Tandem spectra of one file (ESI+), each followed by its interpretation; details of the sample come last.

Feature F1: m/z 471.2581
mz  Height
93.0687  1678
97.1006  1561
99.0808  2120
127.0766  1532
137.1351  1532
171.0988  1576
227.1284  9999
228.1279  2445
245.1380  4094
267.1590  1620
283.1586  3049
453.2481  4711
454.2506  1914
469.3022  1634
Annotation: Neutral losses: H2O to 453.2481. Fragments with one fitting formula: 99.0808 C6H11O+, 97.1006 C7H13+. RT 301 s.

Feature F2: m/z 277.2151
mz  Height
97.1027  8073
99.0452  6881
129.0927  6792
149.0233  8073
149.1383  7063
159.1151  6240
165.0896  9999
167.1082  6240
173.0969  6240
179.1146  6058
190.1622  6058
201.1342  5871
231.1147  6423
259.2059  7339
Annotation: The ion is C18H29O2+. This scan alone may not settle the call. Much of the strong signal is not assigned to this ion. RT 300 s.

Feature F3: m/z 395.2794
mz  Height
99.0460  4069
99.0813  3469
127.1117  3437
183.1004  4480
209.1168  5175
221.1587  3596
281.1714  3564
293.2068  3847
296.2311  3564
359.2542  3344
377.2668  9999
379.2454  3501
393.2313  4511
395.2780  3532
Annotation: Best ion formula, uncertain: C23H39O5+. RT 298 s.

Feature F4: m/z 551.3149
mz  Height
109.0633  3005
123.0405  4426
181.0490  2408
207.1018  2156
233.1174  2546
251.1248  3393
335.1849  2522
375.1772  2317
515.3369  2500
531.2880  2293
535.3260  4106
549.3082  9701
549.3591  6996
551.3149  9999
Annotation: Neutral losses: HCl to 515.3369. RT 297 s.

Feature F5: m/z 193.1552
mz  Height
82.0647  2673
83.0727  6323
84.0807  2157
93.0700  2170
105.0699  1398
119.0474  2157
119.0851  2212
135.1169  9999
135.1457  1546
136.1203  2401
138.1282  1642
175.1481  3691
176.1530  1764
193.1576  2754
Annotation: Fragments with one fitting formula: 119.0851 C9H11+. RT 298 s.

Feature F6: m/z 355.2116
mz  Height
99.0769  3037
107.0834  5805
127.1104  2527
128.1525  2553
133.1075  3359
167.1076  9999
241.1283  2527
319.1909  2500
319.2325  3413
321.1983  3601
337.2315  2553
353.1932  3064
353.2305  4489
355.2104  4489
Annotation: Best ion formula, uncertain: C19H31O6+. This scan alone may not settle the call. Much of the strong signal is not assigned to this ion. RT 298 s.

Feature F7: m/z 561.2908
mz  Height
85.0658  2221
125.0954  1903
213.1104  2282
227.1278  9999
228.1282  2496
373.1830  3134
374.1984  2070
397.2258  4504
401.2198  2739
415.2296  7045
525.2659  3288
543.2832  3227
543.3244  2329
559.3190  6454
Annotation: Neutral losses: C6H10O4 to 415.2296. Fragments with one fitting formula: 85.0658 C5H9O+. RT 301 s.

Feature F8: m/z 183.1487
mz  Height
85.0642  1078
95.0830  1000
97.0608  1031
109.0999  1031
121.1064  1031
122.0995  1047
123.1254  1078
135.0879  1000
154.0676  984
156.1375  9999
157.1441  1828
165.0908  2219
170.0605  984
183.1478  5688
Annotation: Likely formula C10H18N2O ([M+H]+, ion C10H19N2O+). This scan alone may not settle the call. RT 299 s.
Fragment ions: 85.0642 C5H9O+ (loss of C5H10N2) | 156.1375 C9H18NO+ (loss of HCN) | 183.1478 C10H19N2O+ (precursor)

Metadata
Listed for the study as a whole: Homo sapiens, environmental samples
MS platform: maXis
Preparation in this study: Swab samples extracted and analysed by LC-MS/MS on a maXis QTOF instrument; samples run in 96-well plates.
Material: house floor surface
Dataset: Amazon skin and environmental samples
